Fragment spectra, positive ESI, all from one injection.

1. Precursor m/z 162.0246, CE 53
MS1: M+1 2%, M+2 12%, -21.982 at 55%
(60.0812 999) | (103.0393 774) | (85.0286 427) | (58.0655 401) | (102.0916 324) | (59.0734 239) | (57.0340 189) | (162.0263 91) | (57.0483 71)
No confident match or formula. Eluted at 705 s.

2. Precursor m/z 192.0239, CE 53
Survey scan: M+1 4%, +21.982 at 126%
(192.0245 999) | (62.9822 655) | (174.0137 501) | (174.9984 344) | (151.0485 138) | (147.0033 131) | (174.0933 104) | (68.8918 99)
Losses from the precursor: NH3 to 174.9984, H2O to 174.0137, CH3NO to 147.0033, C5H7NO3 to 62.9822. Eluted at 702 s.

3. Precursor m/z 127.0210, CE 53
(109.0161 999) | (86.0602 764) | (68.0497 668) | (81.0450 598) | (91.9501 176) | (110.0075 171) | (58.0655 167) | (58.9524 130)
Not annotated. The spectrum may be mixed. Eluted at 672 s.

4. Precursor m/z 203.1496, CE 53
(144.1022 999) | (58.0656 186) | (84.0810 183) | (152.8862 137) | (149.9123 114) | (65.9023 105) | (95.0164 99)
Ion formula probably C8H19N4O2+. Estimated probability 0.84. Eluted at 613 s.
Peaks: 58.0656 C3H8N+ | 84.0810 C5H10N+ | 144.1022 C7H14NO2+

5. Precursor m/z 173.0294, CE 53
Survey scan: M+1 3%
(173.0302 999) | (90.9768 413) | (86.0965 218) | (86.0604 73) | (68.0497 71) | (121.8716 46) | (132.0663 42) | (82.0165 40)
No annotation. Eluted at 702 s.

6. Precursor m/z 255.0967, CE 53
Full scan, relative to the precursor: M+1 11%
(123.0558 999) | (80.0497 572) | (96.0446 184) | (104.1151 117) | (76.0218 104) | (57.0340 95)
C11H15N2O5+; most likely C11H15N2O5 as [M]+. No structure assigned. Estimated probability 0.80. Eluted at 629 s.
Candidates for C11H15N2O5 [M]+, with the chance of each: Nicotinamide riboside, NC(=O)c1ccc[n+](C2OC(CO)C(O)C2O)c1 0.25 | not listed 0.75
Peaks: 57.0340 C3H5O+ | 80.0497 C5H6N+ | 96.0446 C5H6NO+ | 123.0558 C6H7N2O+

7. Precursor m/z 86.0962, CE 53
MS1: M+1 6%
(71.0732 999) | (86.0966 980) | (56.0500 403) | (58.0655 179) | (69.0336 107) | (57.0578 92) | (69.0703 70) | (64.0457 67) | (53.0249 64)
Ion formula C5H12N+; adduct and structure open. A better scan would help confirm this. Estimated probability 0.98. Eluted at 633 s.
Peaks: 56.0500 C3H6N+ | 58.0655 C3H8N+ | 69.0703 C5H9+ | 86.0966 C5H12N+ precursor

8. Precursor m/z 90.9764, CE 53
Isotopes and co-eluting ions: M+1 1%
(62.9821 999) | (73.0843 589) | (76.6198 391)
Reads as inorganic or metal-containing ion. A better scan would help confirm this. Estimated probability 0.78. Eluted at 685 s.

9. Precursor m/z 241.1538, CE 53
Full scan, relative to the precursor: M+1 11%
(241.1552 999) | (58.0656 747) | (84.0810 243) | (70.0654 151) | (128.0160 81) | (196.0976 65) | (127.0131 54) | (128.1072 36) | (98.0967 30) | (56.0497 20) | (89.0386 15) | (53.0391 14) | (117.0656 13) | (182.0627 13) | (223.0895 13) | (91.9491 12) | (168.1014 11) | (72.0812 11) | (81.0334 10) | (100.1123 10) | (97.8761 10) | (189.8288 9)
Ion formula C12H21N2O3+; adduct and structure open. A better scan would help confirm this. Estimated probability 0.98. Eluted at 682 s.
Candidates for C12H21N2O3 [M]+, with the chance of each: N,N-dimethyl-prolyl-proline, C[N+]1(C)CCCC1C(=O)N1CCCC1C(=O)O 0.29 | not listed 0.71
Peaks: 58.0656 C3H8N+ | 70.0654 C4H8N+ | 84.0810 C5H10N+ | 98.0967 C6H12N+ | 128.1072 C7H14NO+ | 196.0976 C10H14NO3+ | 241.1552 C12H21N2O3+ precursor

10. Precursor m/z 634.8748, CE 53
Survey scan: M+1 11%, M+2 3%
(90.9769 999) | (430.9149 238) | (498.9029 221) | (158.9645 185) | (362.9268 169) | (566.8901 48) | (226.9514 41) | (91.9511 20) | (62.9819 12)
Reads as inorganic or metal-containing ion. Estimated probability 0.80. Eluted at 711 s.

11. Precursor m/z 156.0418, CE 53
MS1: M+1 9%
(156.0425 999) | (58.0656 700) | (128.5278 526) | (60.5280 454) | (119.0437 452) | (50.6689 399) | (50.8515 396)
Ion formula C5H11KNO2+; adduct and structure open. A better scan would help confirm this. Some main peaks are unassigned, so the spectrum may be mixed. Eluted at 630 s.

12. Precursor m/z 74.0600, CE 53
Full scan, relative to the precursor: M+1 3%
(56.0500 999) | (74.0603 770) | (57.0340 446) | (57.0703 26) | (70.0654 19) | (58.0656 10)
C3H8NO+; most likely C3H7NO as [M+H]+. No structure assigned. Estimated probability 0.92. Eluted at 675 s.
Candidates for C3H7NO [M+H]+, with the chance of each: Aminoacetone, CC(=O)CN 0.32 | not listed 0.68
Peaks: 56.0500 C3H6N+ | 57.0340 C3H5O+ | 74.0603 C3H8NO+ precursor

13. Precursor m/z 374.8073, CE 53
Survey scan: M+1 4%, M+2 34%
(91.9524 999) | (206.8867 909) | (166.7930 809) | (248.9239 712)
Reads as inorganic or metal-containing ion. Estimated probability 0.65. Eluted at 649 s.

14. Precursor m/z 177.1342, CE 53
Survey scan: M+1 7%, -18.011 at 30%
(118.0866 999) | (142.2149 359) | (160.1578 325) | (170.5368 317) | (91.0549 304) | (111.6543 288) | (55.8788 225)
Ion formula probably C6H17N4O2+. Some main peaks are unassigned, so the spectrum may be mixed. Eluted at 640 s.

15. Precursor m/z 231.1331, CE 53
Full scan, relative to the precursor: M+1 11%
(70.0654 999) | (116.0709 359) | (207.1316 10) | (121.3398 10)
Ion formula C10H19N2O4+; adduct and structure open. Estimated probability 0.92. Eluted at 616 s.
Peaks: 70.0654 C4H8N+ | 116.0709 C5H10NO2+

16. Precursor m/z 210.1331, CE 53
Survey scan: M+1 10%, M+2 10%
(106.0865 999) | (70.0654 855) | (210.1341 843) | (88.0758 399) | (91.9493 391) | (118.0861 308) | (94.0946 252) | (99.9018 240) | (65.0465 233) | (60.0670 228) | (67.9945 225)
[M+H]+ of C8H19NO5, probably bis-tris, OCCN(CCO)C(CO)(CO)CO. Estimated probability 0.71. Eluted at 626 s.
Candidates for C8H19NO5 [M+H]+, with the chance of each: bis-tris, OCCN(CCO)C(CO)(CO)CO 0.71 | not listed 0.29
Peaks: 70.0654 C4H8N+ | 88.0758 C4H10NO+ | 106.0865 C4H12NO2+ from *N(CCO)CCO | 118.0861 C5H12NO2+ | 210.1341 C8H20NO5+ precursor

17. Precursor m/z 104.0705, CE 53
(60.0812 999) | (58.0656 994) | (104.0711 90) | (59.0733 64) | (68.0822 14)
C4H10NO2+; most likely C4H9NO2 as [M+H]+. No structure assigned. Estimated probability 0.74. The spectrum may be mixed. Eluted at 639 s.
Peaks: 58.0656 C3H8N+ | 60.0812 C3H10N+ | 104.0711 C4H10NO2+ precursor

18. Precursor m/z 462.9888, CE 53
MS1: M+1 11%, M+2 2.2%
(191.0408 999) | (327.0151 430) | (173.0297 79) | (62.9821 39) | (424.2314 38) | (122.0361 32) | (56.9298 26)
Tentative formulas, best first: C18H11N2O9S2+ 0.09. Eluted at 718 s.

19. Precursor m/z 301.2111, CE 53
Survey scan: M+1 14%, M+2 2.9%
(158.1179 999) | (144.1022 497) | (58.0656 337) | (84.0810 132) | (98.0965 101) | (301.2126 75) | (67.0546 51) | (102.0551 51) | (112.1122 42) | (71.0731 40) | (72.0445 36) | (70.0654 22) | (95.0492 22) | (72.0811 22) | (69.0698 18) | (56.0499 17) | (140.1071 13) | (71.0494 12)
Tentative formulas, best first: C15H29N2O4+ 0.88. The first would be C15H28N2O4 as [M+H]+. Under C15H29N2O4+: fragment formulas: 158.1179 C8H16NO2+, 144.1022 C7H14NO2+, 112.1122 C7H14N+, 102.0551 C4H8NO2+, 98.0965 C6H12N+, 84.0810 C5H10N+, 67.0546 C5H7+, 58.0656 C3H8N+. Eluted at 597 s.

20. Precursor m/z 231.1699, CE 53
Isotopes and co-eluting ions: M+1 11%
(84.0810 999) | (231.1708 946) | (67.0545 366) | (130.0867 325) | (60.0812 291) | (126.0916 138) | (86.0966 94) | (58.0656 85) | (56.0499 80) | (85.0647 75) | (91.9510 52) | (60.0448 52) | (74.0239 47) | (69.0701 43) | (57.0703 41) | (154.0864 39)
[M]+ of C11H23N2O3, probably (5-acetamido-5-carboxypentyl)-trimethylazanium, CC(=O)NC(CCCC[N+](C)(C)C)C(=O)O. Class: Carboxylic acids and derivatives. Estimated probability 0.76. Eluted at 708 s.
Candidates for C11H23N2O3 [M]+, with the chance of each: (5-acetamido-5-carboxypentyl)-trimethylazanium, CC(=O)NC(CCCC[N+](C)(C)C)C(=O)O 0.76 | not listed 0.24
Peaks: 56.0499 C3H6N+ | 57.0703 C4H9+ | 58.0656 C3H8N+ dimethyliminium | 60.0448 C2H6NO+ | 60.0812 C3H10N+ protonated trimethylamine | 67.0545 C5H7+ | 69.0701 C5H9+ | 74.0239 C2H4NO2+ | 84.0810 C5H10N+ | 85.0647 C5H9O+ | 86.0966 C5H12N+ | 126.0916 C7H12NO+ | 130.0867 C6H12NO2+ | 231.1708 C11H23N2O3+ precursor

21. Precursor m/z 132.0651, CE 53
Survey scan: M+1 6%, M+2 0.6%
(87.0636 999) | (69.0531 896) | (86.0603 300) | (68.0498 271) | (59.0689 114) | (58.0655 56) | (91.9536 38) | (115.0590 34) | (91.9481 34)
Ion formula C5H10NO3+; adduct and structure open. Some main peaks are unassigned, so the spectrum may be mixed. Eluted at 672 s.

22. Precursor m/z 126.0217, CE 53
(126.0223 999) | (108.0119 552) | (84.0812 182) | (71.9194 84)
[M+H]+ of C2H7NO3S; best candidate, uncertain: Taurine, NCCS(=O)(=O)O. Estimated probability 0.63. Eluted at 663 s.
Candidates for C2H7NO3S [M+H]+, with the chance of each: Taurine, NCCS(=O)(=O)O 0.63 | not listed 0.37
Peaks: 108.0119 C2H6NO2S+ | 126.0223 C2H8NO3S+ precursor

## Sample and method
Source: Rattus norvegicus
Mass spectrometer: Thermo Q Exactive Orbitrap
Material: serum
Health: control (group housed)
Treatment: fluoxetine
Time: 3 weeks treatment
Dose: 15 mg/kg/day
This injection: group: Control
Data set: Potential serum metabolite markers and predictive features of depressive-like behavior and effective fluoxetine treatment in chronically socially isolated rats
